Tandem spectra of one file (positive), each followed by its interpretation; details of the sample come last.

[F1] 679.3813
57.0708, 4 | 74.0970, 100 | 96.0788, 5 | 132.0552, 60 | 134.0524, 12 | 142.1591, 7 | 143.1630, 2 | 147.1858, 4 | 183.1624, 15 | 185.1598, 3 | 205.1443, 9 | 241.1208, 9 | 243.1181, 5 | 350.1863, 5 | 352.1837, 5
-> Low-mass fragments fit 142.1591 C9H20N+, 74.0970 C4H12N+. Elutes at 10.9 min.

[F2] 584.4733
57.0706, 17 [C4H9+] | 71.0861, 19 [C5H11+] | 73.0655, 6 [C4H9O+] | 74.0970, 18 | 83.0860, 2 | 85.1016, 10 [C6H13+] | 87.0447, 3 | 89.0602, 100 [C4H9O2+] | 97.1015, 2 | 130.0858, 2 | 133.0861, 43 [C6H13O3+] | 177.1124, 9 [C8H17O4+] | 217.0796, 14 | 303.3186, 3 | 371.2253, 2
-> [M+NH4]+ of C30H62O9; a weak lead is CCCCCCCCCCCCCCOCCOCCOCCOCCOCCOCCOCCOCCO or something close to it. Class: Organooxygen compounds. Estimated probability 0.59. Elutes at 10.9 min.
Structure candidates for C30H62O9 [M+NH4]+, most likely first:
CCCCCCCCCCCCCCOCCOCCOCCOCCOCCOCCOCCOCCO: 59%
not listed: 41%

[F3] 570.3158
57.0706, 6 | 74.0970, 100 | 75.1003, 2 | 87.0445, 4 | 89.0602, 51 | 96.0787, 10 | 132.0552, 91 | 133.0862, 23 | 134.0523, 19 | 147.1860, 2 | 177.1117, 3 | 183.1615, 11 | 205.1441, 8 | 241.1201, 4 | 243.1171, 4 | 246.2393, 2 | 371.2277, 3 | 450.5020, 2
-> Low-mass fragments fit 133.0862 C6H13O3+, 89.0602 C4H9O2+, 74.0970 C4H12N+. Commonly read as 133.0862 (polyethylene glycol unit), 89.0602 (polyethylene glycol unit), though other structures fit. Elutes at 10.9 min.

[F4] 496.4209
57.0706, 22 [C4H9+] | 69.0706, 2 | 71.0862, 21 [C5H11+] | 73.0654, 4 [C4H9O+] | 74.0970, 14 | 83.0861, 3 | 85.1017, 13 [C6H13+] | 89.0602, 100 | 97.1013, 2 | 130.0865, 3 | 133.0861, 41 | 177.1123, 10 | 216.9767, 9 | 283.1762, 6 [C12H27O7+] | 303.3218, 3
-> [M+NH4]+ of C26H54O7; a weak lead is 3,6,9,12,15,18-Hexaoxadotriacontan-1-ol, CCCCCCCCCCCCCCOCCOCCOCCOCCOCCOCCO or something close to it. Class: Organooxygen compounds. Estimated probability 0.58. Elutes at 10.9 min.
Structure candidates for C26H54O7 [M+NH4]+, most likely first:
3,6,9,12,15,18-Hexaoxadotriacontan-1-ol, CCCCCCCCCCCCCCOCCOCCOCCOCCOCCOCCO: 58%
not listed: 42%

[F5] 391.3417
57.0705, 30 [C4H9+] | 71.0861, 27 [C5H11+] | 73.0653, 4 [C4H9O+] | 74.0970, 6 | 83.0856, 3 | 85.1017, 16 [C6H13+] | 89.0603, 100 | 107.0705, 5 [C4H11O3+] | 133.0859, 17 | 151.0965, 3 | 168.9968, 3 | 195.1227, 5 [C8H19O5+ (loss of C14H28)] | 316.9509, 2
-> [M+H]+ of C22H46O5; a weak lead is 2-[2-[2-(2-tetradecoxyethoxy)ethoxy]ethoxy]ethanol, CCCCCCCCCCCCCCOCCOCCOCCOCCO or something close to it. Class: Organooxygen compounds. Estimated probability 0.65. Elutes at 11.0 min.
Structure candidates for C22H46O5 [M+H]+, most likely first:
2-[2-[2-(2-tetradecoxyethoxy)ethoxy]ethoxy]ethanol, CCCCCCCCCCCCCCOCCOCCOCCOCCO: 65%
not listed: 35%

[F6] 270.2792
55.0550, 1 [C4H7+] | 57.0706, 10 [C4H9+] | 69.0706, 2 [C5H9+] | 71.0861, 5 [C5H11+ (loss of C12H25NO)] | 74.0605, 4 [C3H8NO+ (loss of C14H28)] | 83.0861, 2 [C6H11+ (loss of C11H25NO)] | 85.1020, 2 [C6H13+ (loss of C11H23NO)] | 88.0762, 16 [C4H10NO+ (loss of C13H26)] | 97.1017, 1 [C7H13+ (loss of C10H23NO)] | 102.0919, 7 [C5H12NO+ (loss of C12H24)] | 116.1071, 3 [C6H14NO+ (loss of C11H22)] | 130.1226, 1 [C7H16NO+ (loss of C10H20)] | 158.1538, 2 [C9H20NO+ (loss of C8H16)] | 270.2788, 100 [C17H36NO+ precursor]
-> [M+H]+ of C17H35NO; a weak lead is Heptadecanamide, CCCCCCCCCCCCCCCCC(N)=O or something close to it. Class: Fatty Acyls. Estimated probability 0.59. Elutes at 11.0 min.
Structure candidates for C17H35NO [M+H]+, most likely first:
Heptadecanamide, CCCCCCCCCCCCCCCCC(N)=O: 59%
not listed: 41%

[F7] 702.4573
57.0706, 4 | 74.0971, 100 [C4H12N+] | 75.1003, 2 | 89.0600, 6 | 133.0860, 4 | 147.1856, 10 | 183.1625, 61 | 184.1663, 2 | 185.1591, 10 | 216.9772, 14 | 292.2279, 3 | 303.3382, 3
-> Best ion formula, uncertain: C40H64NO9+. Another ion of the same compound would help confirm this. Estimated probability 0.58. Elutes at 11.0 min.

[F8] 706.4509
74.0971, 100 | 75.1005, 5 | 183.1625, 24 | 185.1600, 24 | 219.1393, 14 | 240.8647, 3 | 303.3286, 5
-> Low-mass fragments fit 74.0971 C4H12N+. Ranked ion formulas (unconfirmed): C32H69NO13P+ (score 0.25, explains 63%). Elutes at 11.1 min.

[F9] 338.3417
55.0549, 33 [C4H7+] | 57.0707, 73 [C4H9+] | 67.0549, 23 [C5H7+] | 69.0706, 91 [C5H9+] | 71.0862, 52 [C5H11+] | 81.0704, 53 [C6H9+] | 83.0861, 100 [C6H11+] | 85.1014, 26 [C6H13+] | 95.0861, 49 [C7H11+] | 97.0653, 27 [C6H9O+] | 97.1017, 89 [C7H13+] | 100.0759, 27 [C5H10NO+] | 109.1016, 27 [C8H13+] | 111.1173, 31 [C8H15+] | 114.0919, 23 [C6H12NO+] | 121.1015, 29 [C9H13+] | 135.1172, 29 [C10H15+] | 338.3426, 36 [C22H44NO+ precursor]
-> Ion C22H44NO+, likely [M+H]+ of C22H43NO; structure open. Class: Fatty Acyls. Estimated probability 0.93. Elutes at 11.1 min.

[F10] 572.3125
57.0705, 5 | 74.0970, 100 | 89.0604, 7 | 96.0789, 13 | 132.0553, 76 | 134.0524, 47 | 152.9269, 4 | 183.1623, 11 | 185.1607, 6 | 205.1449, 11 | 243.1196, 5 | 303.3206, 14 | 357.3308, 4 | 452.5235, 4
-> Low-mass fragments fit 89.0604 C4H9O2+, 74.0970 C4H12N+. Elutes at 11.1 min.

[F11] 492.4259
57.0706, 12 [C4H9+] | 74.0970, 100 [C4H12N+] | 217.9569, 10 | 217.9828, 6 | 303.3425, 3
-> Best ion formula, uncertain: C27H58NO6+. Another ion of the same compound would help confirm this. Estimated probability 0.63. Elutes at 11.1 min.

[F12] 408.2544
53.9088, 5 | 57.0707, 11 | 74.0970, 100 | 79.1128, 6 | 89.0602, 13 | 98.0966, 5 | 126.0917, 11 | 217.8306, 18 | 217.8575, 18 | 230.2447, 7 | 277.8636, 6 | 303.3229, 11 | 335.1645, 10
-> Low-mass fragments fit 126.0917 C7H12NO+, 98.0966 C6H12N+, 89.0602 C4H9O2+, 74.0970 C4H12N+. Ranked ion formulas (unconfirmed): C26H34NO3+ (score 0.33, explains 47%). Elutes at 11.2 min.

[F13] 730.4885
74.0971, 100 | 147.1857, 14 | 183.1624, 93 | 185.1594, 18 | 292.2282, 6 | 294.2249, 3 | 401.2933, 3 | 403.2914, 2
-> Low-mass fragments fit 74.0971 C4H12N+. Ranked ion formulas (unconfirmed): C42H68NO9+ (score 0.38, explains 64%). Elutes at 11.2 min.

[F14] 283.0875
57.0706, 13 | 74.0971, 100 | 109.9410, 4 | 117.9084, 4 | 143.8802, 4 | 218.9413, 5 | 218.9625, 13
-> Low-mass fragments fit 74.0971 C4H12N+. Ranked ion formulas (unconfirmed): C16H12FN2O2+ (score 0.16, explains 40%). Elutes at 11.3 min.

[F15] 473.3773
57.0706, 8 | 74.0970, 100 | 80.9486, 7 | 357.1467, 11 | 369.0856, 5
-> Low-mass fragments fit 74.0970 C4H12N+. Ranked ion formulas (unconfirmed): C26H53N2O3S+ (score 0.13, explains 48%). Elutes at 11.3 min.

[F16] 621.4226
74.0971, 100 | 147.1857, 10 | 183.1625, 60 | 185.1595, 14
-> Low-mass fragments fit 74.0971 C4H12N+. Ranked ion formulas (unconfirmed): C33H57N4O7+ (score 0.10, explains 67%). Elutes at 11.3 min.

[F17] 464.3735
57.0707, 17 [C4H9+] | 69.0534, 4 | 74.0970, 100 [C4H12N+] | 80.9888, 5 | 89.0604, 9 | 97.1024, 5 [C7H13+] | 119.1470, 5 | 164.9500, 5 | 216.0887, 4 | 218.2043, 28 [C16H26+•] | 303.3195, 7 | 321.1933, 5 | 357.1483, 12
-> Best ion formula, uncertain: C28H50NO4+. Estimated probability 0.61. Elutes at 11.4 min.

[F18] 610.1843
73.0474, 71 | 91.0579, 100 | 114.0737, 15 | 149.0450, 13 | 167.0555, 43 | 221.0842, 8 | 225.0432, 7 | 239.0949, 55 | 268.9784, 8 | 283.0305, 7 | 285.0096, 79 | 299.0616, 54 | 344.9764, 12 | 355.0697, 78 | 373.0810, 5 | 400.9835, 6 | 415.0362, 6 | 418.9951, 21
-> Reads as siloxane background ion. Estimated probability 0.95. Elutes at 11.4 min.

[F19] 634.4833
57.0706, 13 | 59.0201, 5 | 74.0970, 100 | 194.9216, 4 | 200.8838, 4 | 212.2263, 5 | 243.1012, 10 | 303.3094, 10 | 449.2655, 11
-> Low-mass fragments fit 74.0970 C4H12N+. Ranked ion formulas (unconfirmed): C41H64NO4+ (score 0.16, explains 31%). Elutes at 11.5 min.

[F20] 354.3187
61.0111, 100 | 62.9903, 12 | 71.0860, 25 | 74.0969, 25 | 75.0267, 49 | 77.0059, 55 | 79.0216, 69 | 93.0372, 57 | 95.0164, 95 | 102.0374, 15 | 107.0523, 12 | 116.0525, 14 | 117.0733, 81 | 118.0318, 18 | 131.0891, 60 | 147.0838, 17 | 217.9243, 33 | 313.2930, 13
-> Low-mass fragments fit 74.0969 C4H12N+, 71.0860 C5H11+. Elutes at 11.5 min.

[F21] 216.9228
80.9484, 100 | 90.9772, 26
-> Likely salt cluster ion: C2H2O4ClNa4+. Estimated probability 0.97. Elutes at 11.6 min.

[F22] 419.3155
57.0706, 42 [C4H9+] | 71.0862, 82 [C5H11+] | 85.1017, 43 [C6H13+] | 149.0234, 100 [C8H5O3+] | 167.0341, 3 | 217.7587, 4 | 303.3274, 3
-> Ion C26H43O4+, likely [M+H]+ of C26H42O4; structure open. Class: Benzene and substituted derivatives. Estimated probability 0.98. Elutes at 11.7 min.
Structure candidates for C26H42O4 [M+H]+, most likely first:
Diisononyl phthalate, CC(C)CCCCCCOC(=O)c1ccccc1C(=O)OCCCCCCC(C)C: 30%
Bis(3,5,5-trimethylhexyl) phthalate, CC(CCOC(=O)c1ccccc1C(=O)OCCC(C)CC(C)(C)C)CC(C)(C)C: 5%
bis(2,4-dimethylheptyl) benzene-1,2-dicarboxylate, CCCC(C)CC(C)COC(=O)c1ccccc1C(=O)OCC(C)CC(C)CCC: 3%
not listed: 62%

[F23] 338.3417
55.0550, 33 [C4H7+] | 57.0706, 69 [C4H9+] | 69.0706, 95 [C5H9+] | 71.0862, 48 [C5H11+] | 81.0705, 45 [C6H9+] | 83.0861, 100 [C6H11+] | 85.1018, 27 [C6H13+] | 95.0861, 48 [C7H11+] | 97.0653, 23 [C6H9O+] | 97.1017, 80 [C7H13+] | 100.0762, 26 [C5H10NO+] | 109.1016, 31 [C8H13+] | 111.1172, 35 [C8H15+] | 114.0917, 29 [C6H12NO+] | 121.1015, 30 [C9H13+] | 135.1170, 33 [C10H15+] | 149.1327, 22 [C11H17+ (loss of C11H27NO)] | 338.3418, 35 [C22H44NO+ precursor]
-> Ion C22H44NO+, likely [M+H]+ of C22H43NO; structure open. Class: Fatty Acyls. Estimated probability 0.94. Elutes at 11.7 min.

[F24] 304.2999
57.0706, 5 [C4H9+] | 58.0660, 5 [C3H8N+] | 62.9824, 2 | 71.0861, 3 [C5H11+] | 76.0729, 1 | 80.0501, 31 [C5H6N+] | 80.9484, 3 | 85.1016, 1 [C6H13+] | 91.0548, 13 [C7H7+] | 115.0866, 1 | 128.9537, 1 | 129.9877, 5 | 164.2153, 1 | 168.9980, 1 | 212.2375, 5 [C14H30N+ (loss of C7H8)] | 304.2999, 100 [C21H38N+ precursor]
-> [M]+ of C21H38N; probably Benzododecinium, CCCCCCCCCCCC[N+](C)(C)Cc1ccccc1 or a near isomer. Estimated probability 0.71. Elutes at 11.7 min.
Structure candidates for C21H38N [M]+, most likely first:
Benzododecinium, CCCCCCCCCCCC[N+](C)(C)Cc1ccccc1: 71%
Cetylpyridinium, CCCCCCCCCCCCCCCC[n+]1ccccc1: 6%
not listed: 23%

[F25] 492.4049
57.0707, 12 [C4H9+] | 74.0971, 100 | 101.0522, 2 | 327.7961, 3 | 334.8951, 2 | 357.1467, 11
-> Best ion formula, uncertain: C30H54NO4+. A better scan would help confirm this. Estimated probability 0.72. Elutes at 11.7 min.

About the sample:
Source given for the study: environmental samples
Mass spectrometer: Q Exactive HF
Study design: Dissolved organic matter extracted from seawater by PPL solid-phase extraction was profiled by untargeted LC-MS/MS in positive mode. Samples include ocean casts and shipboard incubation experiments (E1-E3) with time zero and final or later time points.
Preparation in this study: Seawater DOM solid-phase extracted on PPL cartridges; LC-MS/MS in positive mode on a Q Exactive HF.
Method: LC-MS/MS positive mode, Q Exactive HF
Extract: PPL solid-phase extraction
Setting: ocean cast 12
Material: seawater dissolved organic matter
Study: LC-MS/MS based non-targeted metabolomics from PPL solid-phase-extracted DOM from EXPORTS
